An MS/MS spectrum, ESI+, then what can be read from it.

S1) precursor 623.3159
≤ 4 %: 381.297. 4–15 %: 282.996; 605.359. > 50 %: 443.264 [C23H39O8+].
-> A weak lead: LPI 18:0, C27H53O12P, [M+Na]+. A better scan would help confirm this. (p = 0.69). RT 17.6 min.

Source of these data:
Source: Homo sapiens
Mass spectrometer: LTQ Orbitrap Velos
Study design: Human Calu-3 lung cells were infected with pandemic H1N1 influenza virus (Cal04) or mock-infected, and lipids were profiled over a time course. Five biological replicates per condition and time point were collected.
Material: cultured lung cells, lipid extract
Treatment: pandemic H1N1 influenza virus (Cal04)
Method: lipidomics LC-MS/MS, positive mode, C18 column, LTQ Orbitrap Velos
Strain: Calu-3
Extract: MPLEx chloroform/methanol, organic phase (lipids)
Time: 24 h
Project: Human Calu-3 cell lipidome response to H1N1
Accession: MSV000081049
